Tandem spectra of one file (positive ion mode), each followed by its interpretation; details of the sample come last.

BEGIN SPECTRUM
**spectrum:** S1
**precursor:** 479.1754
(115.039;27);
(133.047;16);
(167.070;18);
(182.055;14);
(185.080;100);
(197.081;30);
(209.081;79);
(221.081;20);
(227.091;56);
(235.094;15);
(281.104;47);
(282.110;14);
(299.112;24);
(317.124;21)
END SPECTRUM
Likely Kelampayoside A, COc1cc(OC2OC(COC3OCC(O)(CO)C3O)C(O)C(O)C2O)cc(OC)c1OC or a close isomer (C20H30O13, [M+H]+). Class: Organooxygen compounds. Confidence 0.86. RT 135 s.
Chance of each structure for C20H30O13 [M+H]+: 0.24 Kelampayoside A, COc1cc(OC2OC(COC3OCC(O)(CO)C3O)C(O)C(O)C2O)cc(OC)c1OC | 0.03 COc1cc(OC2OC(COC3OCC(O)C(O)C3O)C(O)C(O)C2O)cc(OC)c1OC | 0.73 none of these
Peak assignments: 317.124: C14H21O8+ | 299.112: C14H19O7+ | 281.104: C14H17O6+ | 235.094: C13H15O4+ | 227.091: C11H15O5+ | 221.081: C12H13O4+ | 209.081: C11H13O4+ | 197.081: C10H13O4+ | 185.080: C9H13O4+ | 167.070: C9H11O3+ | 115.039: C5H7O3+

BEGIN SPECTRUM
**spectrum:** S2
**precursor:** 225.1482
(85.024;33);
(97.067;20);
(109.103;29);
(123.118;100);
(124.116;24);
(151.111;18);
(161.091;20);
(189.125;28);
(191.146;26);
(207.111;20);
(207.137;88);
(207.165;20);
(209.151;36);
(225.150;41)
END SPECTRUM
The ion is C13H21O3+. Some main peaks are unassigned, so the spectrum may be mixed. RT 142 s.

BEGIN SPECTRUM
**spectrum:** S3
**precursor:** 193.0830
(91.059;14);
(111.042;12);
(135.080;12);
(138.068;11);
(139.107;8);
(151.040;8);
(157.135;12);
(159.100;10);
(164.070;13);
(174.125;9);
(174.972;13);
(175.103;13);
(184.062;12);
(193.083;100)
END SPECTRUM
Best ion formula, uncertain: C9H14NaO3+. This scan alone may not settle the call. RT 147 s.

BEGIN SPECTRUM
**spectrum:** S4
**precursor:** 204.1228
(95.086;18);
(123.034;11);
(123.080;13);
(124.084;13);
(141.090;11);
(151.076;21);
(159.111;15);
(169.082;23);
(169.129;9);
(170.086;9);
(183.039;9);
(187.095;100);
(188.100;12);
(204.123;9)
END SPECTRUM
The ion is C9H18NO4+. This scan alone may not settle the call. Confidence 0.95. RT 145 s.
Peak assignments: 204.123: C9H18NO4+ precursor | 187.095: C9H15O4+ | 151.076: C9H11O2+ | 141.090: C8H13O2+ | 123.080: C8H11O+ | 95.086: C7H11+

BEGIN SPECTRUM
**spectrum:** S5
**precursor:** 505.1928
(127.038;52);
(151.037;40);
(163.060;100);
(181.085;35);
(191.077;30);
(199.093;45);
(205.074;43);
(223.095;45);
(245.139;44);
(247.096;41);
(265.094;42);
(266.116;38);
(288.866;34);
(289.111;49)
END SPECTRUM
Neutral losses: C12H20O10 to 181.085. Formula: undetermined. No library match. RT 145 s.

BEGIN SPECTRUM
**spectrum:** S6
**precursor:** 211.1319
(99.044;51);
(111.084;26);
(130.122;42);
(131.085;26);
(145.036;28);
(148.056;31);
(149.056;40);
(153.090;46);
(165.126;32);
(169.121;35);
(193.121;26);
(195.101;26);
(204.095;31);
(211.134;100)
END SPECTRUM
Best ion formula, uncertain: C12H19O3+. RT 143 s.

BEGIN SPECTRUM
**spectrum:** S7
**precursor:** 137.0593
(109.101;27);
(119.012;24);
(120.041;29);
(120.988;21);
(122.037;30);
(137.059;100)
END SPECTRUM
Best ion formula, uncertain: C8H9O2+. RT 128 s.

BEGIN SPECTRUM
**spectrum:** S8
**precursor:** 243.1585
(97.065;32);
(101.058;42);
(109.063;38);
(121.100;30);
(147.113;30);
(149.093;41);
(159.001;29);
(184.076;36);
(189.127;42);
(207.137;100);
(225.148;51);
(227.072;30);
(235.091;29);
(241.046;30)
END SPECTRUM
Neutral losses: H2O to 225.148, 2 H2O to 207.137, 3 H2O to 189.127. Ranked ion formulas (unconfirmed): C13H23O4+ (53% of fragment height). Top candidate: [M+H]+ of C13H22O4. Under C13H23O4+: fragments: 225.148 C13H21O3+, 207.137 C13H19O2+, 189.127 C13H17O+, 121.100 C9H13+, 109.063 C7H9O+, 101.058 C5H9O2+, 97.065 C6H9O+. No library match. RT 148 s.

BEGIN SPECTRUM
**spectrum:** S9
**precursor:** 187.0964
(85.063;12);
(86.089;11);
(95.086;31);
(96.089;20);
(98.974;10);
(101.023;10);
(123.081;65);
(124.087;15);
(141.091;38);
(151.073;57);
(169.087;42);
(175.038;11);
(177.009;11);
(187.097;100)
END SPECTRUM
Likely formula C9H14O4 ([M+H]+, ion C9H15O4+). RT 145 s.

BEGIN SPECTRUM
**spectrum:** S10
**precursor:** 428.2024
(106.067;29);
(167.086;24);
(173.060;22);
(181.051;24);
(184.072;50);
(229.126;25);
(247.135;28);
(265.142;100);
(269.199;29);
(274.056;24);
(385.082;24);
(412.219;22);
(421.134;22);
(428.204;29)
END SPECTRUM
Tentatively the lipid LPC 9:1;O2 (C17H34NO9P, [M+H]+). This scan alone may not settle the call. Confidence 0.68. RT 152 s.
Peak assignments: 428.204: C17H35NO9P+ precursor | 265.142: C15H21O4+ | 247.135: C15H19O3+ | 184.072: C5H15NO4P+ | 181.051: C9H9O4+ | 173.060: C11H9O2+ | 167.086: C13H11+ | 106.067: C7H8N+

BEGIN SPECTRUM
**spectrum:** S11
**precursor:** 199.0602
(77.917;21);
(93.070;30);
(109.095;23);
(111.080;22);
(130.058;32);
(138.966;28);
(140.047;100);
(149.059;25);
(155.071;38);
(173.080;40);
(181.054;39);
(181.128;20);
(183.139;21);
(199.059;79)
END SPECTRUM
Tentatively Syringic acid, COc1cc(C(=O)O)cc(OC)c1O or a related isomer (C9H10O5, [M+H]+). RT 140 s.

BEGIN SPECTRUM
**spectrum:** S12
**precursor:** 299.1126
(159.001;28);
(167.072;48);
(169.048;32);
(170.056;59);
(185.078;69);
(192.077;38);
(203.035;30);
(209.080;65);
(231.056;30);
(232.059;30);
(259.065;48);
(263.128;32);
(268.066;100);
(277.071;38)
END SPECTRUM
Best ion formula, uncertain: C14H19O7+. May be an in-source fragment. Some main peaks are unassigned, so the spectrum may be mixed. RT 137 s.

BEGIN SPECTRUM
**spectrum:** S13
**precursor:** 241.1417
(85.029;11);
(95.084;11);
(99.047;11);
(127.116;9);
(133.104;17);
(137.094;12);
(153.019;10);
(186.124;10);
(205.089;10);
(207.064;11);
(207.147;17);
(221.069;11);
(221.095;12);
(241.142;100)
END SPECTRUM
Best ion formula, uncertain: C13H21O4+. This scan alone may not settle the call. RT 142 s.

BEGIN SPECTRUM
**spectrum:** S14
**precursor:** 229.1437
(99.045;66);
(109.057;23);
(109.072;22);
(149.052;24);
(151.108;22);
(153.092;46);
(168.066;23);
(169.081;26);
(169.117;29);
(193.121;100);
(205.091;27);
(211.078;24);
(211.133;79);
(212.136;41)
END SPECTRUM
Best ion formula, uncertain: C12H21O4+. Some main peaks are unassigned, so the spectrum may be mixed. RT 139 s.

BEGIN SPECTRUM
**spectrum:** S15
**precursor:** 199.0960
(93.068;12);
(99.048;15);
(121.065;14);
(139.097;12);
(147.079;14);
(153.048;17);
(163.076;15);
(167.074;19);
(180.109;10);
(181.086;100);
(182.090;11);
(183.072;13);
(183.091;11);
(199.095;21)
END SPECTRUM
Best ion formula, uncertain: C10H15O4+. RT 135 s.

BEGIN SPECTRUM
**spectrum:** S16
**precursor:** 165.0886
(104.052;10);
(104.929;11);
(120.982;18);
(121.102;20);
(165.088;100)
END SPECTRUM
Best ion formula, uncertain: C8H14NaO2+. This scan alone may not settle the call. RT 153 s.

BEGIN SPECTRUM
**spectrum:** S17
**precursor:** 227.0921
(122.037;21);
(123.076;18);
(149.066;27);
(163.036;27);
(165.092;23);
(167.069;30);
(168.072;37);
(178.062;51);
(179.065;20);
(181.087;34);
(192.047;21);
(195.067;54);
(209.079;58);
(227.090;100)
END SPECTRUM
Best ion formula, uncertain: C11H15O5+. May be an in-source fragment. RT 137 s.

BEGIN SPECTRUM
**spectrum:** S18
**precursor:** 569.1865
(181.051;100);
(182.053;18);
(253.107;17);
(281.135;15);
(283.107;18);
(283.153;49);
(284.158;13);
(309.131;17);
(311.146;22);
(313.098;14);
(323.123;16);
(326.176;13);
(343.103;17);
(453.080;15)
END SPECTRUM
Best ion formula, uncertain: C26H33O14+. Confidence 0.60. RT 149 s.
Peak assignments: 453.080: C23H17O10+ | 343.103: C15H19O9+ | 283.153: C15H23O5+ | 281.135: C22H17+ | 253.107: C13H17O5+ | 181.051: C9H9O4+

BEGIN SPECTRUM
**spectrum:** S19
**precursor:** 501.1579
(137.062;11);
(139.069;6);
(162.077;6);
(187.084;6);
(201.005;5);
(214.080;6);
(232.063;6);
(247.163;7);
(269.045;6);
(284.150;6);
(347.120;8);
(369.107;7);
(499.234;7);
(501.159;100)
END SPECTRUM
The ion is C20H30NaO13+. Another ion of the same compound would help confirm this. RT 131 s.

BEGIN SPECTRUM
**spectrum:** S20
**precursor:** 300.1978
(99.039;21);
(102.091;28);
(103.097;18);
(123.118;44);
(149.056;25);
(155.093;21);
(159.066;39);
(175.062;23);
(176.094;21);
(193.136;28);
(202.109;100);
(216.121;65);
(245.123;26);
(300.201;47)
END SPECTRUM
By mass alone: 123.118 C9H15+, 103.097 C3H11N4+. Formula: undetermined. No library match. RT 153 s.

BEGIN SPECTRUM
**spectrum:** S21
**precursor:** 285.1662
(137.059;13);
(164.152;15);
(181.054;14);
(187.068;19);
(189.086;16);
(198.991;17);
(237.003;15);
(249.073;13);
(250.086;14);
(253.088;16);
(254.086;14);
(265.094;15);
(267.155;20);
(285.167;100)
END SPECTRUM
Neutral losses: H2O to 267.155. Formula: undetermined. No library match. RT 128 s.

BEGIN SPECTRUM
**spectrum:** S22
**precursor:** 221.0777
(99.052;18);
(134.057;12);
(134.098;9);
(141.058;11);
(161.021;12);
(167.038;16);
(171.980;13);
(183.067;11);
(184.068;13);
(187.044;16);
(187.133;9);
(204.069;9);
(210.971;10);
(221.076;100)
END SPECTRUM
The ion is C10H14NaO4+. Another ion of the same compound would help confirm this. RT 133 s.

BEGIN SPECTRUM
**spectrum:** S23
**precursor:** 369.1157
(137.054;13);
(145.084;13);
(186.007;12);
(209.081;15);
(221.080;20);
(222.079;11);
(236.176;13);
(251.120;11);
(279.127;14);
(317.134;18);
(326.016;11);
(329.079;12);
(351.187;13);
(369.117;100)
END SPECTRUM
Best ion formula, uncertain: C15H22NaO9+. Another ion of the same compound would help confirm this. RT 131 s.

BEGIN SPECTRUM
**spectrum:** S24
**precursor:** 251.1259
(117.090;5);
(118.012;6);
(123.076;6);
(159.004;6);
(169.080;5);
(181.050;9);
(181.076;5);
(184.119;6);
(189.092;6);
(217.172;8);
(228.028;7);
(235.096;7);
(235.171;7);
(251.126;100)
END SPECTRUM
Best ion formula, uncertain: C12H20NaO4+. This scan alone may not settle the call. RT 132 s.

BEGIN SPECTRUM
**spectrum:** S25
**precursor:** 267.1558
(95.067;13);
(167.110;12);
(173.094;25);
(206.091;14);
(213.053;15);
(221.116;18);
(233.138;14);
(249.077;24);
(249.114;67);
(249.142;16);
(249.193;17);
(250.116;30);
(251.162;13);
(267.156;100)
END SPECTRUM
Best ion formula, uncertain: C15H23O4+. This scan alone may not settle the call. Some main peaks are unassigned, so the spectrum may be mixed. RT 150 s.

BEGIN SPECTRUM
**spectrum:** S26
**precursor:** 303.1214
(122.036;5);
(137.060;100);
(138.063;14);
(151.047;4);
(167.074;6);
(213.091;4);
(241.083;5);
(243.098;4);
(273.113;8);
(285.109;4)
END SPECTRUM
Best ion formula, uncertain: C17H19O5+. Confidence 0.60. RT 128 s.
Peak assignments: 273.113: C16H17O4+ | 213.091: C14H13O2+ | 137.060: C8H9O2+

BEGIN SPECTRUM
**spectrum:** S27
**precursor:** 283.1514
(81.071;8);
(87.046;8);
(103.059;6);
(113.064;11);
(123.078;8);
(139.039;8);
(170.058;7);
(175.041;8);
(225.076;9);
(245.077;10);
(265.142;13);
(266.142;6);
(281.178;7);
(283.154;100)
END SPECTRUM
Best ion formula, uncertain: C15H23O5+. This scan alone may not settle the call. RT 124 s.

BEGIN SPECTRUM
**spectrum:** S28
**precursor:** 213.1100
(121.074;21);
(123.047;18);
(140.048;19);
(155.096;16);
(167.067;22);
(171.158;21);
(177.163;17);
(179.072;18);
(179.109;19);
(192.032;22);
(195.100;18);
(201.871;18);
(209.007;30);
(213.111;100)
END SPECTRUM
Best ion formula, uncertain: C11H17O4+. This scan alone may not settle the call. Some main peaks are unassigned, so the spectrum may be mixed. RT 125 s.

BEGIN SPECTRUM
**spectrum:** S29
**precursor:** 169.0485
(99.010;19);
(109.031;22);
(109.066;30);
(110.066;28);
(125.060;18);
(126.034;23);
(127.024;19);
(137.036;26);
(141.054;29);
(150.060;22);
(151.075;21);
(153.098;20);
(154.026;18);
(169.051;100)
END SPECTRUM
The ion is C8H9O4+. This scan alone may not settle the call. RT 124 s.

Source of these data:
Acquired on: maXis
Run type: blank
Method: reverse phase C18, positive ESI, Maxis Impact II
Title: Lululemon clothes study
Accession: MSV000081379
